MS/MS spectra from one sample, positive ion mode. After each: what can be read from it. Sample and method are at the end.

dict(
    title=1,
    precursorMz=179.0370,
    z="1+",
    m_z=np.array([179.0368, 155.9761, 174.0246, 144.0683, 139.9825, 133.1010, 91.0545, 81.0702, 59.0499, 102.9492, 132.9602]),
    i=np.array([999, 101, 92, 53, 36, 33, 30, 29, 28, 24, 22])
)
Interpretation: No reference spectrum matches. Formula: undetermined. By mass alone: 91.0545 C7H7+, 81.0702 C6H9+. Possible markers: 91.0545 (benzyl or tropylium). Observed at 1.7 min.

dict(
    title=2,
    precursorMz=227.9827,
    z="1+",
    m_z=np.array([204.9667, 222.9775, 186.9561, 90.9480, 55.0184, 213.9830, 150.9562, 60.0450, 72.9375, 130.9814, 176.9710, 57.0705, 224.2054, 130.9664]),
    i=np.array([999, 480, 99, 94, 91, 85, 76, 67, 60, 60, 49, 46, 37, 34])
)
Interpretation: Likely inorganic or metal-containing ion. Observed at 2.5 min.

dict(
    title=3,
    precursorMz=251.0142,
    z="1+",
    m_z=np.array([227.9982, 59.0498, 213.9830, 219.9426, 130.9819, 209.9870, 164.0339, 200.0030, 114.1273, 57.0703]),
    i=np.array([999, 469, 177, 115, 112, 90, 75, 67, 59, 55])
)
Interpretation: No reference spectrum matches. Formula: undetermined. Observed at 3.5 min.

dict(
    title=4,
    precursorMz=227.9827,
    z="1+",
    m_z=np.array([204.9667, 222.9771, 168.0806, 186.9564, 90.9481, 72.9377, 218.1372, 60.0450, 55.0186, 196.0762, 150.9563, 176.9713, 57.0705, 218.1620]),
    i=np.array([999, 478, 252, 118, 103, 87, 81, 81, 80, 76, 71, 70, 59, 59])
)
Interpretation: Likely inorganic or metal-containing ion. Observed at 4.5 min.

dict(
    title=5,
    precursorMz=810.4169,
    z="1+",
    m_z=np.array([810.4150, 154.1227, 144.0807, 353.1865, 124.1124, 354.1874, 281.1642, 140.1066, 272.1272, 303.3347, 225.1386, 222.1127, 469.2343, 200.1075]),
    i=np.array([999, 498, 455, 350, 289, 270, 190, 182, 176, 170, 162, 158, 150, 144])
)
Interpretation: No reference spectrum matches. Formula: undetermined. By mass alone: 154.1227 C9H16NO+, 144.0807 C10H10N+, 124.1124 C8H14N+. Observed at 5.3 min.

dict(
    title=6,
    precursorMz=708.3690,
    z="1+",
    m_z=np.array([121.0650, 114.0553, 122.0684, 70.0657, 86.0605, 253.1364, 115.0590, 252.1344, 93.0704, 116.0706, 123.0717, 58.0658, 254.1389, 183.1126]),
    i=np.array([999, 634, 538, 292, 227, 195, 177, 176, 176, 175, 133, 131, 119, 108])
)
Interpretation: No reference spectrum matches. Formula: undetermined. By mass alone: 121.0650 C8H9O+, 116.0706 C5H10NO2+, 114.0553 C5H8NO2+, 93.0704 C7H9+, 86.0605 C4H8NO+. Observed at 9.4 min.

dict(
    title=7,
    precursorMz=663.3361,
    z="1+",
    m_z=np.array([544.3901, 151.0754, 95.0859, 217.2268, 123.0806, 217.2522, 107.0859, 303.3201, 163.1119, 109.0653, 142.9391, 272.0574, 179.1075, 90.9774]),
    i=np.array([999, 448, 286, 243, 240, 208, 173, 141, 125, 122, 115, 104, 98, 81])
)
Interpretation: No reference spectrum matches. Formula: undetermined. By mass alone: 163.1119 C11H15O+, 151.0754 C9H11O2+, 123.0806 C8H11O+, 109.0653 C7H9O+, 107.0859 C8H11+, 95.0859 C7H11+. Observed at 13.3 min.

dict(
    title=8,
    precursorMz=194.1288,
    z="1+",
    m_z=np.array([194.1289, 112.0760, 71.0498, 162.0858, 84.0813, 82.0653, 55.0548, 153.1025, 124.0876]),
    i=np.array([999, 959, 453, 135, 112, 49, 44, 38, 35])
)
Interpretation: Likely formula C10H15N3O ([M+H]+, ion C10H16N3O+). Observed at 14.8 min.
Fragment ions: 55.0548 C4H7+; 71.0498 C4H7O+; 82.0653 C5H8N+; 84.0813 C5H10N+; 112.0760 C6H10NO+ loss of C4H6N2; 194.1289 C10H16N3O+ (precursor)

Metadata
Mass spectrometer: Q Exactive HF
Preparation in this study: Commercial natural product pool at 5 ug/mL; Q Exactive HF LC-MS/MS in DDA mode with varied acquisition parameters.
Material: commercial natural products pool
Dose: 5 ug/mL
Method: DDA, isotope exclusion off
Data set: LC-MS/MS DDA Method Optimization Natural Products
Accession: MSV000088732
